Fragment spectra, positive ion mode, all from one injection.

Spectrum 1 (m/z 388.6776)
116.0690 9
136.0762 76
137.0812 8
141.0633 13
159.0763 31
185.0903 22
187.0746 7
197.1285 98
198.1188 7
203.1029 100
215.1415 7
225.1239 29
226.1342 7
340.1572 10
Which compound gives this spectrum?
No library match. No confident formula. Low-mass fragments fit 159.0763 C6H11N2O3+, 136.0762 C8H10NO+. RT = 434 s

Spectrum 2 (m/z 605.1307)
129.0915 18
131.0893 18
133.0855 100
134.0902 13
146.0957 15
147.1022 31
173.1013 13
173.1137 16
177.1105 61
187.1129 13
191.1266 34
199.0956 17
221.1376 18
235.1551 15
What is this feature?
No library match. No confident formula. Low-mass fragments fit 147.1022 C7H15O3+, 146.0957 C10H12N+, 129.0915 C7H13O2+. RT = 434 s

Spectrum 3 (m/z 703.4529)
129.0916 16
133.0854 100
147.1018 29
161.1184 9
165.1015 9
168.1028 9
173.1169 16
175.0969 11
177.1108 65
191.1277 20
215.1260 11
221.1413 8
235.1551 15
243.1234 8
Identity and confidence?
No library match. No confident formula. Low-mass fragments fit 147.1018 C7H15O3+, 129.0916 C7H13O2+. RT = 439 s

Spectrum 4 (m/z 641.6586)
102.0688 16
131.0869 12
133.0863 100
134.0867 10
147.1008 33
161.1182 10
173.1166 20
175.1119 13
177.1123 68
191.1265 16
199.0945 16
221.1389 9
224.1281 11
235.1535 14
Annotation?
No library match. No confident formula. Low-mass fragments fit 133.0863 C6H13O3+. RT = 439 s

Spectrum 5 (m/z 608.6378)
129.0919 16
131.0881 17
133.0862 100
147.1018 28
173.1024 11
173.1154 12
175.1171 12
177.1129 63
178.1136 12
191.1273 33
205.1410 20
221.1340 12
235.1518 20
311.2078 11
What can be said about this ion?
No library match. No confident formula. Low-mass fragments fit 173.1024 C6H13N4O2+, 147.1018 C7H15O3+, 133.0862 C6H13O3+. RT = 441 s

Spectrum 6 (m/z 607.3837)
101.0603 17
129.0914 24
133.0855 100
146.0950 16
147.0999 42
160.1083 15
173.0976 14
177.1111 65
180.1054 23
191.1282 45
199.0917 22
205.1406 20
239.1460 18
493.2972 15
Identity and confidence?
Best ion formula, uncertain: C34H55O9+. A better scan would help confirm this. RT = 443 s

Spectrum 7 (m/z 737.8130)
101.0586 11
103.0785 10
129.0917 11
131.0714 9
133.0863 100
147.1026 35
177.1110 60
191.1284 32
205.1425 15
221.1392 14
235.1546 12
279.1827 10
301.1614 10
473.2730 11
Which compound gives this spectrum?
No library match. No confident formula. Low-mass fragments fit 133.0863 C6H13O3+, 129.0917 C7H13O2+. RT = 446 s

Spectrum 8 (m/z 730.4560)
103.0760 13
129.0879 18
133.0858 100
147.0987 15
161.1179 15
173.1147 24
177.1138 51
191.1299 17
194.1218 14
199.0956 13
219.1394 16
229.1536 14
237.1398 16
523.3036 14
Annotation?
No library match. No confident formula. Low-mass fragments fit 161.1179 C8H17O3+, 133.0858 C6H13O3+, 103.0760 C5H11O2+. RT = 449 s

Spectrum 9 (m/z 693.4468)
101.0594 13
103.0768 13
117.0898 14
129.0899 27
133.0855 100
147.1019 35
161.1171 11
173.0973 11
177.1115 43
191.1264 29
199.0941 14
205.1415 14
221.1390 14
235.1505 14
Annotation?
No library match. No confident formula. Low-mass fragments fit 161.1171 C8H17O3+, 147.1019 C7H15O3+. RT = 450 s

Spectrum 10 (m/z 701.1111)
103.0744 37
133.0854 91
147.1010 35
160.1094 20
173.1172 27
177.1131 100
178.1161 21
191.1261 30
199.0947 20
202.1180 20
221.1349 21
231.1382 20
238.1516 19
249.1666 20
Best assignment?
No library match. No confident formula. Low-mass fragments fit 173.1172 C9H17O3+. RT = 451 s

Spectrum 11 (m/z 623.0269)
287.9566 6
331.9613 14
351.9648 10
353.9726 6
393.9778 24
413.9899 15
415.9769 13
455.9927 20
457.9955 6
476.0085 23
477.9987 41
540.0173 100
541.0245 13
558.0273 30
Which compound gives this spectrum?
Reads as inorganic or metal-containing ion. A better scan would help confirm this. RT = 529 s

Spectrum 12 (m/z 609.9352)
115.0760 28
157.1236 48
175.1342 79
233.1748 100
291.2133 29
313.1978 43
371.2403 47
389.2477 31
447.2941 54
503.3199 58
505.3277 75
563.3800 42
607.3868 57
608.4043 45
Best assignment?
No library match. No confident formula. Low-mass fragments fit 115.0760 C6H11O2+. RT = 596 s

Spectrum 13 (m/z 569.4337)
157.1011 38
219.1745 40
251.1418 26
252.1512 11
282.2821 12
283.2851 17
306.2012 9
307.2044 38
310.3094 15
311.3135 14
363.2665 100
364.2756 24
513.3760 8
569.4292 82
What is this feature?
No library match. No confident formula. Low-mass fragments fit 157.1011 C12H13+. RT = 618 s

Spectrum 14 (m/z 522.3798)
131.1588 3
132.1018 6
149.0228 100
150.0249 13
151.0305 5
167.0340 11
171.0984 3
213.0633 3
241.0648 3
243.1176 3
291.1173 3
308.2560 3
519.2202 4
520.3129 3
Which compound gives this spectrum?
Main product ions: 167.0340 C8H7O4+, 149.0228 C8H5O3+, 132.1018 C6H14NO2+. Best ion formula, uncertain: C30H52NO6+. RT = 639 s

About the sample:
Sample origin: Staphylococcus aureus
Mass spectrometer: maXis
Strain: JE2
Extract: methanol-water (4:1)
Medium: BHI with XAD16
Setting: anaerobic
Material: culture XAD16 extract
Treatment: monoculture
Method: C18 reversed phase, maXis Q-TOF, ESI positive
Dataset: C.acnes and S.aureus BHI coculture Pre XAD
